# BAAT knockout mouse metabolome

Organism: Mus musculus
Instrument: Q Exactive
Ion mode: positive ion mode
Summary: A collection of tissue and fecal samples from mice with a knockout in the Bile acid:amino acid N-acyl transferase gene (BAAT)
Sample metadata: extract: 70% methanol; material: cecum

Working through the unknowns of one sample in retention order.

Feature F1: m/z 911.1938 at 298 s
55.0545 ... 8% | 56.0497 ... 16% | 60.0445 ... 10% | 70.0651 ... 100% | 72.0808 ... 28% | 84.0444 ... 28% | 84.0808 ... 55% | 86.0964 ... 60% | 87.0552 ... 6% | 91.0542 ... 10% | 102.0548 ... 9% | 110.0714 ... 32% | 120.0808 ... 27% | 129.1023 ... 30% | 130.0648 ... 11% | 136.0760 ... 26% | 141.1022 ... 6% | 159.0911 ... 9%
Low-mass fragments fit 159.0911 C10H11N2+, 141.1022 C7H13N2O+, 136.0760 C8H10NO+, 130.0648 C9H8N+, 129.1023 C6H13N2O+, 120.0808 C8H10N+, 110.0714 C5H8N3+, 102.0548 C4H8NO2+, 91.0542 C7H7+, 87.0552 C3H7N2O+, 86.0964 C5H12N+, 84.0808 C5H10N+, 84.0444 C4H6NO+, 72.0808 C4H10N+, 70.0651 C4H8N+, 60.0445 C2H6NO+, 56.0497 C3H6N+, 55.0545 C4H7+. Formula: undetermined. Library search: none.

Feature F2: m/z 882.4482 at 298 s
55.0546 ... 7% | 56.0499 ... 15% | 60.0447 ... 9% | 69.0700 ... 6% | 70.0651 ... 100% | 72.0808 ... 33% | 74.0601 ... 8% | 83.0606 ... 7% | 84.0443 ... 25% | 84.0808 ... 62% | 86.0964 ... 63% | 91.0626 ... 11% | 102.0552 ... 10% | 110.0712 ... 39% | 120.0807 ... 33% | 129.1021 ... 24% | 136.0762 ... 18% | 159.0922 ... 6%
Low-mass fragments fit 159.0922 C10H11N2+, 136.0762 C8H10NO+, 129.1021 C6H13N2O+, 120.0807 C8H10N+, 110.0712 C5H8N3+, 102.0552 C4H8NO2+, 86.0964 C5H12N+, 84.0808 C5H10N+, 84.0443 C4H6NO+, 83.0606 C4H7N2+, 74.0601 C3H8NO+, 72.0808 C4H10N+, 70.0651 C4H8N+, 69.0700 C5H9+, 60.0447 C2H6NO+, 56.0499 C3H6N+, 55.0546 C4H7+. Formula: undetermined. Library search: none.

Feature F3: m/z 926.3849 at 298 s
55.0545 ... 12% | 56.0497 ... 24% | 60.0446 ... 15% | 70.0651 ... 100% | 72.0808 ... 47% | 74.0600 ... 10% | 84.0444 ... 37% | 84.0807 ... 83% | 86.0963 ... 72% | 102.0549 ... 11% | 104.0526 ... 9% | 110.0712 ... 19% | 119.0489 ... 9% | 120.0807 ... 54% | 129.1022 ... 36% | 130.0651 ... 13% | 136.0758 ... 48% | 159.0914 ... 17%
Low-mass fragments fit 159.0914 C10H11N2+, 136.0758 C8H10NO+, 130.0651 C9H8N+, 129.1022 C6H13N2O+, 120.0807 C8H10N+, 110.0712 C5H8N3+, 102.0549 C4H8NO2+, 86.0963 C5H12N+, 84.0807 C5H10N+, 84.0444 C4H6NO+, 74.0600 C3H8NO+, 72.0808 C4H10N+, 70.0651 C4H8N+, 60.0446 C2H6NO+, 56.0497 C3H6N+, 55.0545 C4H7+. Formula: undetermined. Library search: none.

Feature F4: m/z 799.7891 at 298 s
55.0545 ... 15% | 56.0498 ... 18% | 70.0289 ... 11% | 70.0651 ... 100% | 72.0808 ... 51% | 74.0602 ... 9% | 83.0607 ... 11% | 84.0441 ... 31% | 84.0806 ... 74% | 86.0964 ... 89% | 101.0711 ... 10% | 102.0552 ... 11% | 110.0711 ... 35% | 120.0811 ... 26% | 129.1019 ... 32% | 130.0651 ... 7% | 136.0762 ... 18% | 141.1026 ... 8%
Low-mass fragments fit 141.1026 C7H13N2O+, 136.0762 C8H10NO+, 130.0651 C9H8N+, 129.1019 C6H13N2O+, 120.0811 C8H10N+, 110.0711 C5H8N3+, 102.0552 C4H8NO2+, 101.0711 C4H9N2O+, 86.0964 C5H12N+, 84.0806 C5H10N+, 84.0441 C4H6NO+, 83.0607 C4H7N2+, 74.0602 C3H8NO+, 72.0808 C4H10N+, 70.0651 C4H8N+, 70.0289 C3H4NO+, 56.0498 C3H6N+, 55.0545 C4H7+. Formula: undetermined. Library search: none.

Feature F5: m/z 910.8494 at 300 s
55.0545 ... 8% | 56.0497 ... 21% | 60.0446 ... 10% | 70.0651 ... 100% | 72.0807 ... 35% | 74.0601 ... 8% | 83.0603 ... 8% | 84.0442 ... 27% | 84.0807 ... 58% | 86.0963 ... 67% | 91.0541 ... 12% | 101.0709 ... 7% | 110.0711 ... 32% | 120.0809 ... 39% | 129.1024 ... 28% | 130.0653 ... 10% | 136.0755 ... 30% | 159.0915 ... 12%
Low-mass fragments fit 159.0915 C10H11N2+, 136.0755 C8H10NO+, 130.0653 C9H8N+, 129.1024 C6H13N2O+, 120.0809 C8H10N+, 110.0711 C5H8N3+, 101.0709 C4H9N2O+, 91.0541 C7H7+, 86.0963 C5H12N+, 84.0807 C5H10N+, 84.0442 C4H6NO+, 83.0603 C4H7N2+, 74.0601 C3H8NO+, 72.0807 C4H10N+, 70.0651 C4H8N+, 60.0446 C2H6NO+, 56.0497 C3H6N+, 55.0545 C4H7+. Formula: undetermined. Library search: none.

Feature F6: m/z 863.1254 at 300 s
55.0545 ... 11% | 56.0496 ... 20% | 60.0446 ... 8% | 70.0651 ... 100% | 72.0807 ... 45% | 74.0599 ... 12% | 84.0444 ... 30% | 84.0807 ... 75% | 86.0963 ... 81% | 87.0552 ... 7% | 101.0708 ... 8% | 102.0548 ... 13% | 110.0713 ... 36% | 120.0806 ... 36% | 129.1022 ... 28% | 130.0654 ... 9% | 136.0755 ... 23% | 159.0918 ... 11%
Low-mass fragments fit 159.0918 C10H11N2+, 136.0755 C8H10NO+, 130.0654 C9H8N+, 129.1022 C6H13N2O+, 120.0806 C8H10N+, 110.0713 C5H8N3+, 102.0548 C4H8NO2+, 101.0708 C4H9N2O+, 87.0552 C3H7N2O+, 86.0963 C5H12N+, 84.0807 C5H10N+, 84.0444 C4H6NO+, 74.0599 C3H8NO+, 72.0807 C4H10N+, 70.0651 C4H8N+, 60.0446 C2H6NO+, 56.0496 C3H6N+, 55.0545 C4H7+. Formula: undetermined. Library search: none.

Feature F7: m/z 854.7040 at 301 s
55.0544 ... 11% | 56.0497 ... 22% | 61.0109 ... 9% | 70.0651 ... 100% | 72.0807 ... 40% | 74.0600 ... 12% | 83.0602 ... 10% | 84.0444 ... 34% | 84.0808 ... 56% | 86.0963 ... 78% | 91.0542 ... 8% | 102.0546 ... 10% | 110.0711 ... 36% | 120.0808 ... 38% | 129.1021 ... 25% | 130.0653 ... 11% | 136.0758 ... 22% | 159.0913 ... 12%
Low-mass fragments fit 159.0913 C10H11N2+, 136.0758 C8H10NO+, 130.0653 C9H8N+, 129.1021 C6H13N2O+, 120.0808 C8H10N+, 110.0711 C5H8N3+, 102.0546 C4H8NO2+, 91.0542 C7H7+, 86.0963 C5H12N+, 84.0808 C5H10N+, 84.0444 C4H6NO+, 83.0602 C4H7N2+, 74.0600 C3H8NO+, 72.0807 C4H10N+, 70.0651 C4H8N+, 56.0497 C3H6N+, 55.0544 C4H7+. Formula: undetermined. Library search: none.

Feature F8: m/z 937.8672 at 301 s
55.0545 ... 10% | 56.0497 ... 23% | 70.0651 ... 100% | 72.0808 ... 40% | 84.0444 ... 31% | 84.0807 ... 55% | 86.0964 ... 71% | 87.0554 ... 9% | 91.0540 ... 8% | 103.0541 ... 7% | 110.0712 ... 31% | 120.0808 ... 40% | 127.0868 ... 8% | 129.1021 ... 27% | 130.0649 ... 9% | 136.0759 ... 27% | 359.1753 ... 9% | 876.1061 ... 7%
Low-mass fragments fit 136.0759 C8H10NO+, 130.0649 C9H8N+, 129.1021 C6H13N2O+, 127.0868 C6H11N2O+, 120.0808 C8H10N+, 110.0712 C5H8N3+, 103.0541 C8H7+, 91.0540 C7H7+, 87.0554 C3H7N2O+, 86.0964 C5H12N+, 84.0807 C5H10N+, 84.0444 C4H6NO+, 72.0808 C4H10N+, 70.0651 C4H8N+, 56.0497 C3H6N+, 55.0545 C4H7+. Formula: undetermined. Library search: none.

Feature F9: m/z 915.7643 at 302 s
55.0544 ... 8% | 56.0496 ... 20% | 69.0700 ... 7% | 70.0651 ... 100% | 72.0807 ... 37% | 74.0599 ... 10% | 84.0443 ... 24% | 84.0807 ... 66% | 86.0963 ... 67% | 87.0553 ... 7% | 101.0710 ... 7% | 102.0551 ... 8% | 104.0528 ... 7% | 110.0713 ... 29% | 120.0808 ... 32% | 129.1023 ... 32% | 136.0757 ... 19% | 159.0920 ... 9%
Low-mass fragments fit 159.0920 C10H11N2+, 136.0757 C8H10NO+, 129.1023 C6H13N2O+, 120.0808 C8H10N+, 110.0713 C5H8N3+, 102.0551 C4H8NO2+, 101.0710 C4H9N2O+, 87.0553 C3H7N2O+, 86.0963 C5H12N+, 84.0807 C5H10N+, 84.0443 C4H6NO+, 74.0599 C3H8NO+, 72.0807 C4H10N+, 70.0651 C4H8N+, 69.0700 C5H9+, 56.0496 C3H6N+, 55.0544 C4H7+. Formula: undetermined. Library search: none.

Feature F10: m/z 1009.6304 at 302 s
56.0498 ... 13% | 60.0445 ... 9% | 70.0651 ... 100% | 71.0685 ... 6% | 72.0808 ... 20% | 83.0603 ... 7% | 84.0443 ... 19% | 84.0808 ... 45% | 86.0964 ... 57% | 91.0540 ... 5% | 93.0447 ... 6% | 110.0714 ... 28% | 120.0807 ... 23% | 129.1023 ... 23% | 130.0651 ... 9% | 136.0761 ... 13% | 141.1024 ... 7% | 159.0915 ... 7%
Low-mass fragments fit 159.0915 C10H11N2+, 141.1024 C7H13N2O+, 136.0761 C8H10NO+, 130.0651 C9H8N+, 129.1023 C6H13N2O+, 120.0807 C8H10N+, 110.0714 C5H8N3+, 93.0447 C5H5N2+, 91.0540 C7H7+, 86.0964 C5H12N+, 84.0808 C5H10N+, 84.0443 C4H6NO+, 83.0603 C4H7N2+, 72.0808 C4H10N+, 70.0651 C4H8N+, 60.0445 C2H6NO+, 56.0498 C3H6N+. Formula: undetermined. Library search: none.

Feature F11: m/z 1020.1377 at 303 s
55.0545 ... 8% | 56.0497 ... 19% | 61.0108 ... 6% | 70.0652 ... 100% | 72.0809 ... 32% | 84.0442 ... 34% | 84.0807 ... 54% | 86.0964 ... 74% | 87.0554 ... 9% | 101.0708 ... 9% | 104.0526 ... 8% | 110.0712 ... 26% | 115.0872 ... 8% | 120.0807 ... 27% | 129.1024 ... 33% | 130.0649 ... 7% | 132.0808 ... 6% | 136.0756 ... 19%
Low-mass fragments fit 136.0756 C8H10NO+, 132.0808 C9H10N+, 130.0649 C9H8N+, 129.1024 C6H13N2O+, 120.0807 C8H10N+, 115.0872 C5H11N2O+, 110.0712 C5H8N3+, 101.0708 C4H9N2O+, 87.0554 C3H7N2O+, 86.0964 C5H12N+, 84.0807 C5H10N+, 84.0442 C4H6NO+, 72.0809 C4H10N+, 70.0652 C4H8N+, 56.0497 C3H6N+, 55.0545 C4H7+. Formula: undetermined. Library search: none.

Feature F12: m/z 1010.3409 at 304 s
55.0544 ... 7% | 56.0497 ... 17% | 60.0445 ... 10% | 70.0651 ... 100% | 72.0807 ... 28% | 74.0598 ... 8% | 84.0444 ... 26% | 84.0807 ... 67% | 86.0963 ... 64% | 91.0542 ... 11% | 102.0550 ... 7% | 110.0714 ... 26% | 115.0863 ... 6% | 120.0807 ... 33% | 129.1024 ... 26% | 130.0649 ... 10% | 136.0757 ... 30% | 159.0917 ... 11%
Low-mass fragments fit 159.0917 C10H11N2+, 136.0757 C8H10NO+, 130.0649 C9H8N+, 129.1024 C6H13N2O+, 120.0807 C8H10N+, 115.0863 C5H11N2O+, 110.0714 C5H8N3+, 102.0550 C4H8NO2+, 91.0542 C7H7+, 86.0963 C5H12N+, 84.0807 C5H10N+, 84.0444 C4H6NO+, 74.0598 C3H8NO+, 72.0807 C4H10N+, 70.0651 C4H8N+, 60.0445 C2H6NO+, 56.0497 C3H6N+, 55.0544 C4H7+. Formula: undetermined. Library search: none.

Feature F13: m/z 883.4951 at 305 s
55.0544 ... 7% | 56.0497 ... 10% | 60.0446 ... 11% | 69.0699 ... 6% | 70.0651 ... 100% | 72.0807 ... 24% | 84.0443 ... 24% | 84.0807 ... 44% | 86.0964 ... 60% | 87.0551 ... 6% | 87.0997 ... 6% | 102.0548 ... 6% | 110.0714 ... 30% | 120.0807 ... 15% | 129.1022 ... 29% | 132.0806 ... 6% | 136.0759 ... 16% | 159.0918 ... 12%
Low-mass fragments fit 159.0918 C10H11N2+, 136.0759 C8H10NO+, 132.0806 C9H10N+, 129.1022 C6H13N2O+, 120.0807 C8H10N+, 110.0714 C5H8N3+, 102.0548 C4H8NO2+, 87.0551 C3H7N2O+, 86.0964 C5H12N+, 84.0807 C5H10N+, 84.0443 C4H6NO+, 72.0807 C4H10N+, 70.0651 C4H8N+, 69.0699 C5H9+, 60.0446 C2H6NO+, 56.0497 C3H6N+, 55.0544 C4H7+. Formula: undetermined. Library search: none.

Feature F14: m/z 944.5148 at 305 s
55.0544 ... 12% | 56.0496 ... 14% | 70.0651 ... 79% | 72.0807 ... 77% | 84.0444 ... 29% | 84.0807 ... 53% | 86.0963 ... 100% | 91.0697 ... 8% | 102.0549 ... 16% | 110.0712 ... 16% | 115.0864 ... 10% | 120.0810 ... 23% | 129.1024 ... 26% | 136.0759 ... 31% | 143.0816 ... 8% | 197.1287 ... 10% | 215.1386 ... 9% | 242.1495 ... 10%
Low-mass fragments fit 143.0816 C6H11N2O2+, 136.0759 C8H10NO+, 129.1024 C6H13N2O+, 120.0810 C8H10N+, 115.0864 C5H11N2O+, 110.0712 C5H8N3+, 102.0549 C4H8NO2+, 86.0963 C5H12N+, 84.0807 C5H10N+, 84.0444 C4H6NO+, 72.0807 C4H10N+, 70.0651 C4H8N+, 56.0496 C3H6N+, 55.0544 C4H7+. Formula: undetermined. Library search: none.

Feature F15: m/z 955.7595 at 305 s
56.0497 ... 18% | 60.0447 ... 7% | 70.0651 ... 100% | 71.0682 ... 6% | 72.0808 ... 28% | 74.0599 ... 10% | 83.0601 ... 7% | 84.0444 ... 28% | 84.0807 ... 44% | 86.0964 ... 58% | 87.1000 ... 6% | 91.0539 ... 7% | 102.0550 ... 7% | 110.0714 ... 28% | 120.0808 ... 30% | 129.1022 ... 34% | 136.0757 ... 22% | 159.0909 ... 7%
Low-mass fragments fit 159.0909 C10H11N2+, 136.0757 C8H10NO+, 129.1022 C6H13N2O+, 120.0808 C8H10N+, 110.0714 C5H8N3+, 102.0550 C4H8NO2+, 91.0539 C7H7+, 86.0964 C5H12N+, 84.0807 C5H10N+, 84.0444 C4H6NO+, 83.0601 C4H7N2+, 74.0599 C3H8NO+, 72.0808 C4H10N+, 70.0651 C4H8N+, 60.0447 C2H6NO+, 56.0497 C3H6N+. Formula: undetermined. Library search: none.

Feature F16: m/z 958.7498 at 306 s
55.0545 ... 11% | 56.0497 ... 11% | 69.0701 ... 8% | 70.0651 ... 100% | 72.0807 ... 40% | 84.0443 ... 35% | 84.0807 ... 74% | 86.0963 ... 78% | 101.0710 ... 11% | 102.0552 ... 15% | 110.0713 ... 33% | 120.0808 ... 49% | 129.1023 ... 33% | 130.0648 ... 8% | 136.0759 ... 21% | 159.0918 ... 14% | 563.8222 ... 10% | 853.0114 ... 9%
Low-mass fragments fit 159.0918 C10H11N2+, 136.0759 C8H10NO+, 130.0648 C9H8N+, 129.1023 C6H13N2O+, 120.0808 C8H10N+, 110.0713 C5H8N3+, 102.0552 C4H8NO2+, 101.0710 C4H9N2O+, 86.0963 C5H12N+, 84.0807 C5H10N+, 84.0443 C4H6NO+, 72.0807 C4H10N+, 70.0651 C4H8N+, 69.0701 C5H9+, 56.0497 C3H6N+, 55.0545 C4H7+. Formula: undetermined. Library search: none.

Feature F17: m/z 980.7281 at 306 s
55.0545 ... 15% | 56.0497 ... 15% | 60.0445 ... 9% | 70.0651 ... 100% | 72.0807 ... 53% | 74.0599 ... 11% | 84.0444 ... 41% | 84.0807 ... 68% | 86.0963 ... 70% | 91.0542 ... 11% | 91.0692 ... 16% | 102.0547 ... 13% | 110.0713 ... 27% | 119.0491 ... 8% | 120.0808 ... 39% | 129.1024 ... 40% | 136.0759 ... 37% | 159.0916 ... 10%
Low-mass fragments fit 159.0916 C10H11N2+, 136.0759 C8H10NO+, 129.1024 C6H13N2O+, 120.0808 C8H10N+, 110.0713 C5H8N3+, 102.0547 C4H8NO2+, 91.0542 C7H7+, 86.0963 C5H12N+, 84.0807 C5H10N+, 84.0444 C4H6NO+, 74.0599 C3H8NO+, 72.0807 C4H10N+, 70.0651 C4H8N+, 60.0445 C2H6NO+, 56.0497 C3H6N+, 55.0545 C4H7+. Formula: undetermined. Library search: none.

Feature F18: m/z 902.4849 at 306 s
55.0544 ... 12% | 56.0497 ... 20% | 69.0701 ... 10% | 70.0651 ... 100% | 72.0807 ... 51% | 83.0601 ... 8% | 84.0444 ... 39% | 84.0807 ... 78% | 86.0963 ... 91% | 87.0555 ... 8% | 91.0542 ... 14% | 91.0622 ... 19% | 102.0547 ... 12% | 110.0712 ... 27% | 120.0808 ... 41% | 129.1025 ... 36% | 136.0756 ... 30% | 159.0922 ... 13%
Low-mass fragments fit 159.0922 C10H11N2+, 136.0756 C8H10NO+, 129.1025 C6H13N2O+, 120.0808 C8H10N+, 110.0712 C5H8N3+, 102.0547 C4H8NO2+, 91.0542 C7H7+, 87.0555 C3H7N2O+, 86.0963 C5H12N+, 84.0807 C5H10N+, 84.0444 C4H6NO+, 83.0601 C4H7N2+, 72.0807 C4H10N+, 70.0651 C4H8N+, 69.0701 C5H9+, 56.0497 C3H6N+, 55.0544 C4H7+. Formula: undetermined. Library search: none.

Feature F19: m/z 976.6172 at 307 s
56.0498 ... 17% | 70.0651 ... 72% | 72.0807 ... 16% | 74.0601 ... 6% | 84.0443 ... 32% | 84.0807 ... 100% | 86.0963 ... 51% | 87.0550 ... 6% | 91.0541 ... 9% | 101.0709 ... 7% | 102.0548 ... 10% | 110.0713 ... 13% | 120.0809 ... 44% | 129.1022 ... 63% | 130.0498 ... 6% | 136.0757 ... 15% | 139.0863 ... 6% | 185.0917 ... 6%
Low-mass fragments fit 139.0863 C7H11N2O+, 136.0757 C8H10NO+, 130.0498 C5H8NO3+, 129.1022 C6H13N2O+, 120.0809 C8H10N+, 110.0713 C5H8N3+, 102.0548 C4H8NO2+, 101.0709 C4H9N2O+, 91.0541 C7H7+, 87.0550 C3H7N2O+, 86.0963 C5H12N+, 84.0807 C5H10N+, 84.0443 C4H6NO+, 74.0601 C3H8NO+, 72.0807 C4H10N+, 70.0651 C4H8N+, 56.0498 C3H6N+. Formula: undetermined. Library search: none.

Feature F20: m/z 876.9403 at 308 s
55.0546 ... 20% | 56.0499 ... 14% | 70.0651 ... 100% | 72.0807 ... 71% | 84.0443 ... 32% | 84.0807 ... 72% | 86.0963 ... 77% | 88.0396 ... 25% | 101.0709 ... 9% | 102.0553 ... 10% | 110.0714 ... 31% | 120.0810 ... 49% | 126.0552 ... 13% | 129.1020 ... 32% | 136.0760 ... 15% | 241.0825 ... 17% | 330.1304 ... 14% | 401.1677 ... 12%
Low-mass fragments fit 136.0760 C8H10NO+, 129.1020 C6H13N2O+, 126.0552 C6H8NO2+, 120.0810 C8H10N+, 110.0714 C5H8N3+, 102.0553 C4H8NO2+, 101.0709 C4H9N2O+, 88.0396 C3H6NO2+, 86.0963 C5H12N+, 84.0807 C5H10N+, 84.0443 C4H6NO+, 72.0807 C4H10N+, 70.0651 C4H8N+, 56.0499 C3H6N+, 55.0546 C4H7+. Formula: undetermined. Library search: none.

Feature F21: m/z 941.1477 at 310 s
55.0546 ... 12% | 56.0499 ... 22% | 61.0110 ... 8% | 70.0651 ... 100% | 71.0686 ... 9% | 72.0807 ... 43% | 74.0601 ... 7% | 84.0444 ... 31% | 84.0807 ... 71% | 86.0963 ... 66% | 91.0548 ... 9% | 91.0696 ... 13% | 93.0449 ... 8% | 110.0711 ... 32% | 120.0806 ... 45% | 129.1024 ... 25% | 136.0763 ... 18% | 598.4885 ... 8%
Low-mass fragments fit 136.0763 C8H10NO+, 129.1024 C6H13N2O+, 120.0806 C8H10N+, 110.0711 C5H8N3+, 93.0449 C5H5N2+, 91.0548 C7H7+, 86.0963 C5H12N+, 84.0807 C5H10N+, 84.0444 C4H6NO+, 74.0601 C3H8NO+, 72.0807 C4H10N+, 70.0651 C4H8N+, 56.0499 C3H6N+, 55.0546 C4H7+. Formula: undetermined. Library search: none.

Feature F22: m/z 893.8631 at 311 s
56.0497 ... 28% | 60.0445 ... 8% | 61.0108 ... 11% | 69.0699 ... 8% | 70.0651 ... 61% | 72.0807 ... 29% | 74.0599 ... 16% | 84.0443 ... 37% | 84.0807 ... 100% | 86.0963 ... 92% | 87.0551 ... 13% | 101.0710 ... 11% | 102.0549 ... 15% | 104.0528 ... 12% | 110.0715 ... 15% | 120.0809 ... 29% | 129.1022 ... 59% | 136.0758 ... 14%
Low-mass fragments fit 136.0758 C8H10NO+, 129.1022 C6H13N2O+, 120.0809 C8H10N+, 110.0715 C5H8N3+, 102.0549 C4H8NO2+, 101.0710 C4H9N2O+, 87.0551 C3H7N2O+, 86.0963 C5H12N+, 84.0807 C5H10N+, 84.0443 C4H6NO+, 74.0599 C3H8NO+, 72.0807 C4H10N+, 70.0651 C4H8N+, 69.0699 C5H9+, 60.0445 C2H6NO+, 56.0497 C3H6N+. Formula: undetermined. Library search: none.

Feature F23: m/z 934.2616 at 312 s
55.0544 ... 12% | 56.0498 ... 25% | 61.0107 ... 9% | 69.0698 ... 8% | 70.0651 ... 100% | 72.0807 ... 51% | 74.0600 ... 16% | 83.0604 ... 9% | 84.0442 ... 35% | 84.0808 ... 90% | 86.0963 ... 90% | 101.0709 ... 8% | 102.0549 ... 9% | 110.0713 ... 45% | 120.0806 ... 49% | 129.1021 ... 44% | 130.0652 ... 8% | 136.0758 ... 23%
Low-mass fragments fit 136.0758 C8H10NO+, 130.0652 C9H8N+, 129.1021 C6H13N2O+, 120.0806 C8H10N+, 110.0713 C5H8N3+, 102.0549 C4H8NO2+, 101.0709 C4H9N2O+, 86.0963 C5H12N+, 84.0808 C5H10N+, 84.0442 C4H6NO+, 83.0604 C4H7N2+, 74.0600 C3H8NO+, 72.0807 C4H10N+, 70.0651 C4H8N+, 69.0698 C5H9+, 56.0498 C3H6N+, 55.0544 C4H7+. Formula: undetermined. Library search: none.

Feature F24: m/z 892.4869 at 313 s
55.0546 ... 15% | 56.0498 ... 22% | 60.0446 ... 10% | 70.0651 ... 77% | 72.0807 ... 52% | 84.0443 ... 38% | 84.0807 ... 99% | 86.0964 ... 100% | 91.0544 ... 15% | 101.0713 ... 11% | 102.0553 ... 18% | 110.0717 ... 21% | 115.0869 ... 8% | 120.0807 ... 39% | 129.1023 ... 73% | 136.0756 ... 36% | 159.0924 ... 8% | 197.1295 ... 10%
Low-mass fragments fit 136.0756 C8H10NO+, 129.1023 C6H13N2O+, 120.0807 C8H10N+, 115.0869 C5H11N2O+, 102.0553 C4H8NO2+, 101.0713 C4H9N2O+, 91.0544 C7H7+, 86.0964 C5H12N+, 84.0807 C5H10N+, 84.0443 C4H6NO+, 72.0807 C4H10N+, 70.0651 C4H8N+, 60.0446 C2H6NO+, 56.0498 C3H6N+, 55.0546 C4H7+. Formula: undetermined. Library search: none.

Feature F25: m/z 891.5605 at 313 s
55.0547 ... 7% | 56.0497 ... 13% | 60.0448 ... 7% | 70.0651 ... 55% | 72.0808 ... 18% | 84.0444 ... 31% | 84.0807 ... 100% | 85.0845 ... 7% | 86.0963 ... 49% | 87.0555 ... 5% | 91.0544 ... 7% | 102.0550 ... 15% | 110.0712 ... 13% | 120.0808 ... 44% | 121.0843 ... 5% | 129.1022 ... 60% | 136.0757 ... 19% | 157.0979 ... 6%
Low-mass fragments fit 136.0757 C8H10NO+, 129.1022 C6H13N2O+, 120.0808 C8H10N+, 110.0712 C5H8N3+, 102.0550 C4H8NO2+, 91.0544 C7H7+, 86.0963 C5H12N+, 84.0807 C5H10N+, 84.0444 C4H6NO+, 72.0808 C4H10N+, 70.0651 C4H8N+, 60.0448 C2H6NO+, 56.0497 C3H6N+, 55.0547 C4H7+. Formula: undetermined. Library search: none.
